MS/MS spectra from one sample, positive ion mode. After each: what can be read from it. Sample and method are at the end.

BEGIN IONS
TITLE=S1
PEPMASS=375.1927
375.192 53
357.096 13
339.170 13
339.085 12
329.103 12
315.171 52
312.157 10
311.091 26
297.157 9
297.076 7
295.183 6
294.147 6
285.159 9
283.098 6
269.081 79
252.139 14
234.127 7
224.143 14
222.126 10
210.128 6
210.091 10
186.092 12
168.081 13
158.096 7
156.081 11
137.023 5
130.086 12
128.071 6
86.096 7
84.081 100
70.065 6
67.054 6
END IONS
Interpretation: Likely formula C20H26N2O5 ([M+H]+, ion C20H27N2O5+). This scan alone may not settle the call. tR 238 s.
Peak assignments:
67.054 C5H7+
70.065 C4H8N+
84.081 C5H10N+
86.096 C5H12N+
128.071 C6H10NO2+
130.086 C6H12NO2+
137.023 C7H5O3+
156.081 C11H10N+
158.096 C11H12N+
168.081 C12H10N+
186.092 C12H12NO+ (C8H15NO4 lost)
210.091 C14H12NO+ (C6H15NO4 lost)
210.128 C15H16N+ (C5H11NO5 lost)
224.143 C16H18N+ (C4H9NO5 lost)
234.127 C17H16N+ (C3H11NO5 lost)
252.139 C17H18NO+ (C3H9NO4 lost)
285.159 C17H21N2O2+ (C3H6O3 lost)
315.171 C18H23N2O3+ (C2H4O2 lost)
339.170 C20H23N2O3+ (2 H2O lost)
375.192 C20H27N2O5+ precursor

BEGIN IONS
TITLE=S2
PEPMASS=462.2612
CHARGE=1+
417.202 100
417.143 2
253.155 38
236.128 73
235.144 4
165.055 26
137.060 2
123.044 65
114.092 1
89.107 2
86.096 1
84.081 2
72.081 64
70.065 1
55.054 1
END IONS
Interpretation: Best ion formula, uncertain: C24H36N3O6+. tR 236 s.
Peak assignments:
72.081 C4H10N+
123.044 C7H7O2+
165.055 C9H9O3+
236.128 C13H18NO3+
253.155 C13H21N2O3+
417.202 C22H29N2O6+ (C2H7N lost)

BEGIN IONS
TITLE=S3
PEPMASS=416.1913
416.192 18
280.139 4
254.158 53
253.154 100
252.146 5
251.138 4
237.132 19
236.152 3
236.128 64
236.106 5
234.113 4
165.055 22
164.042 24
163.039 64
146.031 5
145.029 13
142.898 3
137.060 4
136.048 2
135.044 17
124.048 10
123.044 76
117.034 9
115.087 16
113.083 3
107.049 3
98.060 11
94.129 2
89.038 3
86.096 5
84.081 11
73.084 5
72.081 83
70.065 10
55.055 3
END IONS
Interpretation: Likely formula C22H26N2O6 ([M+H]+, ion C22H27N2O6+). The selected precursor is its M+1 isotope peak. tR 235 s.

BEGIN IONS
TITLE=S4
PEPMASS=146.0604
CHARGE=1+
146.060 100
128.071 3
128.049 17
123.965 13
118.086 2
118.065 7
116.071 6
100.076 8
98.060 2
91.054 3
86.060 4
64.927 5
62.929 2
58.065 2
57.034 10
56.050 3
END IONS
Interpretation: The ion is C9H8NO+. tR 231 s.

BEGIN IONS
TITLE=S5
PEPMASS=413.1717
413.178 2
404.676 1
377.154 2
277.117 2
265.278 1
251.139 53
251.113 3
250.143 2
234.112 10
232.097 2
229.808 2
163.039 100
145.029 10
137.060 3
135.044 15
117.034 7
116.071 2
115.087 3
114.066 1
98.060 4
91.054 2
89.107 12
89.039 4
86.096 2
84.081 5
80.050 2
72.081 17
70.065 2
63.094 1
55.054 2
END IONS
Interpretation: Tentatively Dicaffeoylputrescine, O=C(C=Cc1ccc(O)c(O)c1)NCCCCNC(=O)C=Cc1ccc(O)c(O)c1 (C22H24N2O6, [M+H]+). tR 234 s.
Peak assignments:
72.081 C4H10N+
84.081 C5H10N+
89.039 C7H5+
89.107 C4H13N2+
117.034 C8H5O+
135.044 C8H7O2+
145.029 C9H5O2+
163.039 C9H7O3+
234.112 C13H16NO3+ (C9H9NO3 lost)
251.139 C13H19N2O3+ (C9H6O3 lost)
Possible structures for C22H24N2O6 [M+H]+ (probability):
Dicaffeoylputrescine, O=C(C=Cc1ccc(O)c(O)c1)NCCCCNC(=O)C=Cc1ccc(O)c(O)c1, p=0.64
not listed, p=0.36

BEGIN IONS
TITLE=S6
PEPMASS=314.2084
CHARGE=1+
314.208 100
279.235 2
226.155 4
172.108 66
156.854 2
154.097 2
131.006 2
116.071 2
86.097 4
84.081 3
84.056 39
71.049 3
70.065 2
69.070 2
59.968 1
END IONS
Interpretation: Likely formula C15H27N3O4 ([M+H]+, ion C15H28N3O4+). tR 239 s.
Peak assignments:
71.049 C4H7O+
84.056 C3H6N3+
84.081 C5H10N+
86.097 C5H12N+
172.108 C7H14N3O2+ (C8H14O2 lost)
226.155 C11H20N3O2+ (C4H8O2 lost)
314.208 C15H28N3O4+ precursor
Possible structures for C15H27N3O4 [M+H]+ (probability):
CC(C)=CCCC(C(=O)O)C1CN(CC(O)CCO)C(=N)N1, p=0.45
CC(C)CC1CC(C(=O)O)C2CN(CC(O)CCO)C(=N)N12 (in silico), p=0.03
not listed, p=0.52

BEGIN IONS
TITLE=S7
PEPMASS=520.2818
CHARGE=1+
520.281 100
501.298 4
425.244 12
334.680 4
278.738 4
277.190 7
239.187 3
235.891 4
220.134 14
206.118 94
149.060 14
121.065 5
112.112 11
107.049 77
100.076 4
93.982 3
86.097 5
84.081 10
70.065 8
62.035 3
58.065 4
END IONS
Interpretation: Tentative formulas, best first: C30H38N3O5+ (82% of fragment height). Fragments with one fitting formula: 121.065 C8H9O+, 112.112 C7H14N+, 107.049 C7H7O+, 86.097 C5H12N+, 84.081 C5H10N+, 70.065 C4H8N+. tR 240 s.

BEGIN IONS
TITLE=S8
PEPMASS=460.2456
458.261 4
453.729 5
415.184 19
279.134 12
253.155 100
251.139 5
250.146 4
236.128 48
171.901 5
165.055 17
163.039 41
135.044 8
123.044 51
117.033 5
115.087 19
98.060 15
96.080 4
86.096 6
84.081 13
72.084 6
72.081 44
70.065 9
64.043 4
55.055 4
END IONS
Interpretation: Tentative formulas, best first: C24H34N3O6+ (86% of fragment height). The first would be C24H33N3O6 as [M+H]+. Under C24H34N3O6+: fragments: 279.134 C14H19N2O4+, 253.155 C13H21N2O3+, 251.139 C13H19N2O3+, 236.128 C13H18NO3+, 165.055 C9H9O3+, 163.039 C9H7O3+, 135.044 C8H7O2+, 123.044 C7H7O2+, 117.033 C8H5O+, 115.087 C5H11N2O+, 98.060 C5H8NO+, 96.080 C6H10N+, 86.096 C5H12N+, 84.081 C5H10N+, 72.081 C4H10N+, 70.065 C4H8N+, 55.055 C4H7+. tR 235 s.

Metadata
Sample origin: Mus musculus
Mass spectrometer: Q Exactive
Sample: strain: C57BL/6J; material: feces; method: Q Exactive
Title: Hyperglycemic Gut Antibiotic Resilience
